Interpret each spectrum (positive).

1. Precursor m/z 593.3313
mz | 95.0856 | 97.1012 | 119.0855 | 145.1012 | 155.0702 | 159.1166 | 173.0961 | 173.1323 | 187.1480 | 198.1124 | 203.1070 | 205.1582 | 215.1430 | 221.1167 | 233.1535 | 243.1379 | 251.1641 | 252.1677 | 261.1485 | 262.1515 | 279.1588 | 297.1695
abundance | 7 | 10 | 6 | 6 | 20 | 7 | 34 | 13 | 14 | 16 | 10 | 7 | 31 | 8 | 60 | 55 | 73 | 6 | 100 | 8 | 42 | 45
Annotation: Ion formula probably C32H49O10+. (p = 0.83). RT 257 s.
Peak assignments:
  95.0856 C7H11+
  97.1012 C7H13+
  119.0855 C9H11+
  145.1012 C11H13+
  155.0702 C8H11O3+
  159.1166 C12H15+
  173.0961 C12H13O+
  173.1323 C13H17+
  187.1480 C14H19+
  203.1070 C13H15O2+
  205.1582 C14H21O+
  215.1430 C15H19O+
  221.1167 C13H17O3+
  233.1535 C15H21O2+
  243.1379 C16H19O2+
  251.1641 C15H23O3+
  261.1485 C16H21O3+
  279.1588 C16H23O4+
  297.1695 C16H25O5+

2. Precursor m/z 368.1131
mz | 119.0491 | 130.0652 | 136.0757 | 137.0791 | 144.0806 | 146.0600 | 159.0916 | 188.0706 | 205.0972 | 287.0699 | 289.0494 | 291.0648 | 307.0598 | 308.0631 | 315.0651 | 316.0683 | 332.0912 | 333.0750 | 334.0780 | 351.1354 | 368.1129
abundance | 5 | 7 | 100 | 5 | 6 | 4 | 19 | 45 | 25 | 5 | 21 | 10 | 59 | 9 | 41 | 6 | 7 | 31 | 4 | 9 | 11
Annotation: Ion C20H18NO6+, likely [M+H]+ of C20H17NO6; structure open. A better scan would help confirm this. (p = 0.84). RT 168 s.
Peak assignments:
  119.0491 C8H7O+
  130.0652 C9H8N+
  136.0757 C8H10NO+
  144.0806 C10H10N+
  146.0600 C9H8NO+
  188.0706 C11H10NO2+
  287.0699 C19H11O3+ loss of CH7NO3
  291.0648 C18H11O4+ loss of C2H7NO2
  307.0598 C18H11O5+ loss of C2H7NO
  315.0651 C20H11O4+ loss of 2 H2O + NH3
  332.0912 C20H14NO4+ loss of 2 H2O
  333.0750 C20H13O5+ loss of H2O + NH3
  368.1129 C20H18NO6+ (precursor)
Ranked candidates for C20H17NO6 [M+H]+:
  CC(O)C1(N)CC(=O)c2c(O)c3c(c(O)c2C1)C(=O)c1ccccc1C3=O (in silico): 0.07
  CC(=O)C1Cc2c(O)c3c(c(O)c2C(N)(O)C1)C(=O)c1ccccc1C3=O: 0.04
  NCC(=O)C1Cc2c(O)c3c(c(O)c2C(O)C1)C(=O)c1ccccc1C3=O: 0.04
  something else: 0.85

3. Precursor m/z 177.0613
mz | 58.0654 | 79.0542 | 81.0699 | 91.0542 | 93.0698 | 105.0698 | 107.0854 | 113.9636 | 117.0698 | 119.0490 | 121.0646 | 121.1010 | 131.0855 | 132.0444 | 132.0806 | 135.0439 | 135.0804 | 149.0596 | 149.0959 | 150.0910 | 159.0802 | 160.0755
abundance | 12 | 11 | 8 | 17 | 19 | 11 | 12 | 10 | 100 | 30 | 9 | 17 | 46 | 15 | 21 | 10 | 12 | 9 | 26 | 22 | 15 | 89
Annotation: Low-mass fragments fit 132.0806 C9H10N+, 131.0855 C10H11+, 117.0698 C9H9+, 105.0698 C8H9+. RT 162 s.

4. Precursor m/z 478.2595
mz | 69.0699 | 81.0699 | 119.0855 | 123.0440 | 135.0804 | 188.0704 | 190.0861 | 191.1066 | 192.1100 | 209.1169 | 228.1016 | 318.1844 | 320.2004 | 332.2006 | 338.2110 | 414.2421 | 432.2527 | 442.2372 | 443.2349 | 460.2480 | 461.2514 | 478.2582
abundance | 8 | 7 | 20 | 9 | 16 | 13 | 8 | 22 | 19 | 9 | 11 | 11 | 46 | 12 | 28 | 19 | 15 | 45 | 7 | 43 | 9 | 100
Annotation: Ion formula probably C29H36NO5+. (p = 0.86). RT 407 s.
Peak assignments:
  69.0699 C5H9+
  81.0699 C6H9+
  119.0855 C9H11+
  123.0440 C7H7O2+
  135.0804 C9H11O+
  188.0704 C11H10NO2+
  190.0861 C11H12NO2+
  191.1066 C12H15O2+
  209.1169 C12H17O3+
  228.1016 C14H14NO2+
  318.1844 C22H24NO+
  320.2004 C22H26NO+
  332.2006 C23H26NO+
  338.2110 C22H28NO2+
  414.2421 C28H32NO2+ loss of CH2O2 + H2O
  432.2527 C28H34NO3+ loss of CH2O2
  442.2372 C29H32NO3+ loss of 2 H2O
  460.2480 C29H34NO4+ loss of H2O
  478.2582 C29H36NO5+ (precursor)
Ranked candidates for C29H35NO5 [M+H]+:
  Cytochalasin A, C=C1C(C)C2C(Cc3ccccc3)NC(=O)C23OC(=O)C=CC(=O)CCCC(C)CC=CC3C1O: 0.12
  something else: 0.88

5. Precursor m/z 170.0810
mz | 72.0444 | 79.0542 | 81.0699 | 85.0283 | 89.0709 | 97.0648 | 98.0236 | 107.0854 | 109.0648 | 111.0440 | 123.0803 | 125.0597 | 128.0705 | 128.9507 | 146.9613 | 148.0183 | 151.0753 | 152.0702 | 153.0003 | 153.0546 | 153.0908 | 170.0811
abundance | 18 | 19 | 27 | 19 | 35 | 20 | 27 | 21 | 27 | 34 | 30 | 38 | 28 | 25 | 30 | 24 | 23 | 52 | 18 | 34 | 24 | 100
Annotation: Ion C8H12NO3+, likely [M+H]+ of C8H11NO3; structure open. (p = 0.90). RT 137 s.
Peak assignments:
  72.0444 C3H6NO+ loss of C5H6O2
  79.0542 C6H7+ loss of C2H5NO3
  81.0699 C6H9+ loss of C2H3NO3
  85.0283 C4H5O2+ loss of C4H7NO
  97.0648 C6H9O+ loss of C2H3NO2
  98.0236 C4H4NO2+ loss of C4H8O
  109.0648 C7H9O+ loss of CH3NO2
  111.0440 C6H7O2+ loss of C2H5NO
  125.0597 C7H9O2+ loss of CH3NO
  128.0705 C6H10NO2+ loss of C2H2O
  152.0702 C8H10NO2+ loss of H2O
  153.0546 C8H9O3+ loss of NH3
  170.0811 C8H12NO3+ (precursor)

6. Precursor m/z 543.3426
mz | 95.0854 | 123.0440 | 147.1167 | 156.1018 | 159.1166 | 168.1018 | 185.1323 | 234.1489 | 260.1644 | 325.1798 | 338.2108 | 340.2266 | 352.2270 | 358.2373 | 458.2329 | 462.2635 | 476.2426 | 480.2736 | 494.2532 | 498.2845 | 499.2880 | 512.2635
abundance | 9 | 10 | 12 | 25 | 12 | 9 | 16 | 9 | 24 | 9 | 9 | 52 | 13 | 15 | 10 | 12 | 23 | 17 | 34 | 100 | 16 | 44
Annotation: Losses from the precursor: C2H7N to 498.2845. Low-mass fragments fit 168.1018 C9H14NO2+, 159.1166 C12H15+, 156.1018 C8H14NO2+, 147.1167 C11H15+, 123.0440 C7H7O2+, 95.0854 C7H11+. RT 361 s.

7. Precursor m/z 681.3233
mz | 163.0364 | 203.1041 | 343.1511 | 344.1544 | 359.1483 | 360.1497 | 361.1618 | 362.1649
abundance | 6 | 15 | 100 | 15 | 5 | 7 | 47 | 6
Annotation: Ion formula probably C36H50NaO11+. This ion alone may not settle the call. (p = 0.84). RT 231 s.
Peak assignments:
  163.0364 C7H8NaO3+
  203.1041 C11H16NaO2+
  343.1511 C18H24NaO5+
  359.1483 C20H23O6+
  361.1618 C18H26NaO6+

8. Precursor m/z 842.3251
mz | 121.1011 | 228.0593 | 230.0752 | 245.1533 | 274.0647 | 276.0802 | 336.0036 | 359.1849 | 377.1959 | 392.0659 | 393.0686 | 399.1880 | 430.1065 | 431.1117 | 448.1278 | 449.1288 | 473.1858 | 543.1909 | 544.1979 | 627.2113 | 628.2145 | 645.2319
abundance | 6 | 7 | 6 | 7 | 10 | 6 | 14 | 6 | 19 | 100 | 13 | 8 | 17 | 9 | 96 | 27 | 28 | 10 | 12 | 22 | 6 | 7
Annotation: Unassigned. RT 281 s.

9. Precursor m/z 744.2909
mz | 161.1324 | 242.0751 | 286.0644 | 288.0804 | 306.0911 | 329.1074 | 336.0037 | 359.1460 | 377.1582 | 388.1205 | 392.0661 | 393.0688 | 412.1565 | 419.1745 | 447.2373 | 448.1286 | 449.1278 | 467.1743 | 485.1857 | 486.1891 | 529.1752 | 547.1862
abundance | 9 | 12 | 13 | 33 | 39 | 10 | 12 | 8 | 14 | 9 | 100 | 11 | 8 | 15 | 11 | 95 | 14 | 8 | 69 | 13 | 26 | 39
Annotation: Low-mass fragments fit 161.1324 C12H17+. Tentative formulas, best first: C43H42N3O9+, score 0.15. RT 258 s.

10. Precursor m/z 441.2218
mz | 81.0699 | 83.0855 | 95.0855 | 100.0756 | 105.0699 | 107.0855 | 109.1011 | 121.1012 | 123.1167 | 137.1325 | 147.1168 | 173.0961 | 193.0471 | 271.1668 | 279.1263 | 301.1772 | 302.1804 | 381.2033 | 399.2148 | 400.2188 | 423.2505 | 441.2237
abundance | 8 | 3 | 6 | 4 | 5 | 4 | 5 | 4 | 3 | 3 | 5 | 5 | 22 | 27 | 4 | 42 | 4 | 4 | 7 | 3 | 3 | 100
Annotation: Low-mass fragments fit 147.1168 C11H15+, 137.1325 C10H17+, 123.1167 C9H15+, 109.1011 C8H13+, 107.0855 C8H11+, 105.0699 C8H9+, 100.0756 C5H10NO+, 95.0855 C7H11+, 83.0855 C6H11+, 81.0699 C6H9+. RT 329 s.

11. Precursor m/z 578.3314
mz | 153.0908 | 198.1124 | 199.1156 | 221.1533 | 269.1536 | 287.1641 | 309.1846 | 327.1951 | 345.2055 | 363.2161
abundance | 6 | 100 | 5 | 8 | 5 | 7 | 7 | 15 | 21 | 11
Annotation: Ion formula probably C31H48NO9+. (p = 0.81). RT 275 s.
Peak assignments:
  153.0908 C9H13O2+
  198.1124 C10H16NO3+
  221.1533 C14H21O2+
  269.1536 C18H21O2+
  287.1641 C18H23O3+
  309.1846 C21H25O2+
  327.1951 C21H27O3+
  345.2055 C21H29O4+
  363.2161 C21H31O5+

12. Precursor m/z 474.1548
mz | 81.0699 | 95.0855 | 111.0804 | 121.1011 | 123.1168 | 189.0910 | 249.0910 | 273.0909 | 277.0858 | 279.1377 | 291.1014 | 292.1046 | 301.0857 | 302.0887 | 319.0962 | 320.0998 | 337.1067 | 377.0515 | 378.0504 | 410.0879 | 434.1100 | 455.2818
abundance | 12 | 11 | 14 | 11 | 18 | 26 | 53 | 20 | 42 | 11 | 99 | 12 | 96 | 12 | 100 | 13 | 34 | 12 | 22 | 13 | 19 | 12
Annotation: Tentative formulas, best first: C27H24NO7+, score 0.56. If right, neutral C27H23NO7, [M+H]+. Under C27H24NO7+: fragment formulas: 337.1067 C20H17O5+, 319.0962 C20H15O4+, 301.0857 C20H13O3+, 291.1014 C19H15O3+, 279.1377 C19H19O2+, 277.0858 C18H13O3+, 273.0909 C19H13O2+, 249.0910 C17H13O2+, 189.0910 C12H13O2+, 123.1168 C9H15+, 111.0804 C7H11O+, 95.0855 C7H11+, 81.0699 C6H9+. RT 288 s.

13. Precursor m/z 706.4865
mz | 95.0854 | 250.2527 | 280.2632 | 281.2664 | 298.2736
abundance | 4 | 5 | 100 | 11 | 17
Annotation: Tentative formulas, best first: C40H68NO9+, score 0.22. RT 348 s.

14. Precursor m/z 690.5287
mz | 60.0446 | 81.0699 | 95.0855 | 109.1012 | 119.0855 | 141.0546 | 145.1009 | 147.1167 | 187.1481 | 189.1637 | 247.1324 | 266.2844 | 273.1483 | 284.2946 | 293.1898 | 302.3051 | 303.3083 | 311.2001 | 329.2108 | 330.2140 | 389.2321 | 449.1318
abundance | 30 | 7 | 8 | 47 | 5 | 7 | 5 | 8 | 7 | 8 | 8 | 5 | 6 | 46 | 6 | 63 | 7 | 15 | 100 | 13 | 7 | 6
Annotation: Tentative formulas, best first: C41H72NO7+, score 0.72. If right, neutral C41H71NO7, [M+H]+. Under C41H72NO7+: fragment formulas: 389.2321 C23H33O5+, 329.2108 C21H29O3+, 311.2001 C21H27O2+, 302.3051 C18H40NO2+, 293.1898 C21H25O+, 284.2946 C18H38NO+, 273.1483 C17H21O3+, 266.2844 C18H36N+, 247.1324 C15H19O3+, 189.1637 C14H21+, 187.1481 C14H19+, 147.1167 C11H15+, 145.1009 C11H13+, 141.0546 C7H9O3+, 119.0855 C9H11+, 109.1012 C8H13+, 95.0855 C7H11+, 81.0699 C6H9+, 60.0446 C2H6NO+. RT 380 s.

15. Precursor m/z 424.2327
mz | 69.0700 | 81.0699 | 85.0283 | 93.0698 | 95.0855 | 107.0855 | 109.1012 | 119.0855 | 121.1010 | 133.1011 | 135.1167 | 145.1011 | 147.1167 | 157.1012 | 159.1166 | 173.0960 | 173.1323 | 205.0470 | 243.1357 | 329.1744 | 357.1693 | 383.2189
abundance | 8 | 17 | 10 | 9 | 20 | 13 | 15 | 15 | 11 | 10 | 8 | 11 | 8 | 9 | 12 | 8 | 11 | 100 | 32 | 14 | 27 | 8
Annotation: Ion C22H34NO7+, likely [M+NH4]+ of C22H30O7; structure open. (p = 0.94). RT 342 s.
Peak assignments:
  69.0700 C5H9+
  81.0699 C6H9+
  85.0283 C4H5O2+
  93.0698 C7H9+
  95.0855 C7H11+
  107.0855 C8H11+
  109.1012 C8H13+
  119.0855 C9H11+
  135.1167 C10H15+
  145.1011 C11H13+
  147.1167 C11H15+
  157.1012 C12H13+
  159.1166 C12H15+
  173.0960 C12H13O+
  173.1323 C13H17+
  329.1744 C20H25O4+ loss of C2H9NO3
  357.1693 C21H25O5+ loss of CH9NO2

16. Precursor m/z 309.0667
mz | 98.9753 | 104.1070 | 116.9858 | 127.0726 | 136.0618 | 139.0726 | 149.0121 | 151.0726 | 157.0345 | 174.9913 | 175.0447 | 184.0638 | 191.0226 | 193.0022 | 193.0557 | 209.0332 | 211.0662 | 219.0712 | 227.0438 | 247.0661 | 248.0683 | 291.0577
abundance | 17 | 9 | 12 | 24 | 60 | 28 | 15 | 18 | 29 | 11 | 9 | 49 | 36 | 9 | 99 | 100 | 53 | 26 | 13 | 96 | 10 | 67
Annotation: Low-mass fragments fit 104.1070 C5H14NO+. RT 18 s.

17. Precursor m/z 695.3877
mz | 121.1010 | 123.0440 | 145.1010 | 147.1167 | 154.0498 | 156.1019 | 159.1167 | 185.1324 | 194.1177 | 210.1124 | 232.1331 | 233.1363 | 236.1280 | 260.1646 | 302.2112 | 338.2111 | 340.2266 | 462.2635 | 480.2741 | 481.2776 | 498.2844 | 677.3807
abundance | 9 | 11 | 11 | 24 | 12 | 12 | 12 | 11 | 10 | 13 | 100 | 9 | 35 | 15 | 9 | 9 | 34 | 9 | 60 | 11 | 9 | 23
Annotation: Low-mass fragments fit 159.1167 C12H15+, 156.1019 C8H14NO2+, 154.0498 C7H8NO3+, 147.1167 C11H15+, 145.1010 C11H13+, 123.0440 C7H7O2+. Tentative formulas, best first: C37H56N2NaO9+, score 0.31. RT 314 s.

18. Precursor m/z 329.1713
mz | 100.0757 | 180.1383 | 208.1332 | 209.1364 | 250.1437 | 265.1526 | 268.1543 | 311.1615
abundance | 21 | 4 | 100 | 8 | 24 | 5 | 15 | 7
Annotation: Low-mass fragments fit 100.0757 C5H10NO+. Tentative formulas, best first: C15H25N2O6+, score 0.43. RT 180 s.

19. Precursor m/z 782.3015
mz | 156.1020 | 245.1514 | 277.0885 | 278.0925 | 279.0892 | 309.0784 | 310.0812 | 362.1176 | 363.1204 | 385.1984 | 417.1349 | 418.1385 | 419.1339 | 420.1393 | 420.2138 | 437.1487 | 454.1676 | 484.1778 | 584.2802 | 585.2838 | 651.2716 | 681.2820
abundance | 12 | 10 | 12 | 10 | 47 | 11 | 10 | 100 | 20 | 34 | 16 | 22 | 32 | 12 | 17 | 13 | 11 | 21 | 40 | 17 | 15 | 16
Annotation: Low-mass fragments fit 156.1020 C8H14NO2+. RT 322 s.

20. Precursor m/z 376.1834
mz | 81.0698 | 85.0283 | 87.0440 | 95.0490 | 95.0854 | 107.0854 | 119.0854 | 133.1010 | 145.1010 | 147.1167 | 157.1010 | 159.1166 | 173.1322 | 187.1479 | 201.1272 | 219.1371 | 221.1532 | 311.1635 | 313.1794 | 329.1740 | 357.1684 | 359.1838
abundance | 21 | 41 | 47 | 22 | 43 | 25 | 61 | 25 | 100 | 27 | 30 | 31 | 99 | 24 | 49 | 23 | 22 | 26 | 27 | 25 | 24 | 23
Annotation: Composition C21H27O6+; not identified further. The selected precursor is its M+1 isotope peak. (p = 0.93). RT 293 s.

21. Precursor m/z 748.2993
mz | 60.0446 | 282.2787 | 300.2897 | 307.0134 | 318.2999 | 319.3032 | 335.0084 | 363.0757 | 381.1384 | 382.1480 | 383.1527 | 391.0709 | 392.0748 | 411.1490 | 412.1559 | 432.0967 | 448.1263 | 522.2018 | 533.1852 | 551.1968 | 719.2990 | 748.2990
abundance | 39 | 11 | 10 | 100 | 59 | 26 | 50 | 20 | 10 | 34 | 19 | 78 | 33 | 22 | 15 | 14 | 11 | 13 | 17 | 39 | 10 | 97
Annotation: Tentative formulas, best first: C37H50NO13S+, score 0.66. If right, neutral C37H49NO13S, [M+H]+. Under C37H50NO13S+: peaks explained: 533.1852 C27H33O9S+, 522.2018 C22H36NO11S+, 448.1263 C18H26NO10S+, 432.0967 C17H22NO10S+, 411.1490 C16H27O12+, 383.1527 C19H27O6S+, 382.1480 C22H24NO3S+, 381.1384 C15H25O11+, 318.2999 C18H40NO3+, 300.2897 C18H38NO2+, 282.2787 C18H36NO+, 60.0446 C2H6NO+. RT 353 s.

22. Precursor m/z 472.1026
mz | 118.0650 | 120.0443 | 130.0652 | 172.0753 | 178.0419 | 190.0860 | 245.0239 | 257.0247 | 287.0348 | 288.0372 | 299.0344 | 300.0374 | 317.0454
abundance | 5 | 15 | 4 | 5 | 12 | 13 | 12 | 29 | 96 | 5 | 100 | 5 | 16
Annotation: Tentative formulas, best first: C20H24Cl2N3O6+, score 0.09. RT 107 s.

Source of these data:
Organism: Alternaria
MS platform: Q Exactive
Method: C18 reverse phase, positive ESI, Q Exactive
Extract: ethyl acetate
Material: fungal culture extract
Time: 3 weeks
Project: Chemical and Genetic Fungal Diversity
